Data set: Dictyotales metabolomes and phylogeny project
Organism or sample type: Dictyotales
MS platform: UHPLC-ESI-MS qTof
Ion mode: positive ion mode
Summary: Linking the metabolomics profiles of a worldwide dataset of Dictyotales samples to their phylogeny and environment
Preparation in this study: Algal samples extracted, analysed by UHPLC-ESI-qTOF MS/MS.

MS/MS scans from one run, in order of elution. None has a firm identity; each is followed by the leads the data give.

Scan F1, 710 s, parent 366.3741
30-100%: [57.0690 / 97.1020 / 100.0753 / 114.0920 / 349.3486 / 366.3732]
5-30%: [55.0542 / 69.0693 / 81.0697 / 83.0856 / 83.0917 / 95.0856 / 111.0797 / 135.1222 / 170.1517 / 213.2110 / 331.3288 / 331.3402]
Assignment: Tentatively the lipid FA 24:1 amide (C24H47NO, [M+H]+).
Peak formulas, by exact mass: 55.0542 = C4H7+ | 57.0690 = C4H9+ | 69.0693 = C5H9+ | 81.0697 = C6H9+ | 83.0856 = C6H11+ | 95.0856 = C7H11+ | 97.1020 = C7H13+ | 100.0753 = C5H10NO+ | 111.0797 = C7H11O+ | 114.0920 = C6H12NO+ | 349.3486 = C24H45O+ loss of NH3 | 366.3732 = C24H48NO+ (precursor)

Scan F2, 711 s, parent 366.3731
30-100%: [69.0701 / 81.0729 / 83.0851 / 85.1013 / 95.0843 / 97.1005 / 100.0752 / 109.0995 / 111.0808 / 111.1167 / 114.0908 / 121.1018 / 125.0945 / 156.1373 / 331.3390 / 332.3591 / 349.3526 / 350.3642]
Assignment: Tentatively the lipid FA 24:1 amide (C24H47NO, [M+H]+).
Peak formulas, by exact mass: 69.0701 = C5H9+ | 83.0851 = C6H11+ | 85.1013 = C6H13+ | 97.1005 = C7H13+ | 100.0752 = C5H10NO+ | 111.0808 = C7H11O+ | 111.1167 = C8H15+ | 114.0908 = C6H12NO+ | 121.1018 = C9H13+ | 156.1373 = C9H18NO+

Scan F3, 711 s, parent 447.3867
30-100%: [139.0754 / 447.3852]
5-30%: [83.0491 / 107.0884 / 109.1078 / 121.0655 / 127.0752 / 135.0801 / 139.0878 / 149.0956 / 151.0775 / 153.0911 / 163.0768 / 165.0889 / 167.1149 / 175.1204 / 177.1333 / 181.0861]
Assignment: Low-mass fragments fit 121.0655 C8H9O+. No confident formula. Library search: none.

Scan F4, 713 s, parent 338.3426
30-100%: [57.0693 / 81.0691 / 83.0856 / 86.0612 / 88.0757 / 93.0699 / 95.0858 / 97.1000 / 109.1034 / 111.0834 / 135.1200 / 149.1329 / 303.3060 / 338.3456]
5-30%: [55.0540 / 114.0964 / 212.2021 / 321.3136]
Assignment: Mass differences fit H2O + NH3 to 303.3060. Low-mass fragments fit 95.0858 C7H11+, 93.0699 C7H9+, 88.0757 C4H10NO+, 83.0856 C6H11+, 81.0691 C6H9+, 57.0693 C4H9+, 55.0540 C4H7+. No confident formula. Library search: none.

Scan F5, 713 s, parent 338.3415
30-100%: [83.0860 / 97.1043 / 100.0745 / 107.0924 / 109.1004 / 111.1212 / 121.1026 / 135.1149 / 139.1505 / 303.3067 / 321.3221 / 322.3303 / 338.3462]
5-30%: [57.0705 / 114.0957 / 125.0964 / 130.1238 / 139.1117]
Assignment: Low-mass fragments fit 125.0964 C8H13O+, 109.1004 C8H13+, 83.0860 C6H11+, 57.0705 C4H9+. No confident formula. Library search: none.

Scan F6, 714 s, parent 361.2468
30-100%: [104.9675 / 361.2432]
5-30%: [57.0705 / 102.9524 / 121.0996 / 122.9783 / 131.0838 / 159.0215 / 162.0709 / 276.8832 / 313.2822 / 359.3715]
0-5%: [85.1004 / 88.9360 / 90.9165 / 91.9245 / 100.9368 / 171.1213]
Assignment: Low-mass fragments fit 85.1004 C6H13+, 57.0705 C4H9+. No confident formula. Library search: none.

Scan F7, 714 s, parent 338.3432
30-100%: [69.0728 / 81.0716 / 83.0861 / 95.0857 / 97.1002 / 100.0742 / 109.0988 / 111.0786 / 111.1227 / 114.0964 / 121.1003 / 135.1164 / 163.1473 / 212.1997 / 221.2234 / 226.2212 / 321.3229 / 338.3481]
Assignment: Low-mass fragments fit 135.1164 C10H15+, 97.1002 C7H13+, 95.0857 C7H11+, 83.0861 C6H11+. No confident formula. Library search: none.

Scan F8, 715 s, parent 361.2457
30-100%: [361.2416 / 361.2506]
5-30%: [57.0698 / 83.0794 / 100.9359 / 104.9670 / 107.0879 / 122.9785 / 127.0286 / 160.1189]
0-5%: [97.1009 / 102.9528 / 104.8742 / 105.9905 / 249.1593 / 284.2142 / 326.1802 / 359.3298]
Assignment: Low-mass fragments fit 97.1009 C7H13+, 57.0698 C4H9+. No confident formula. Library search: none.
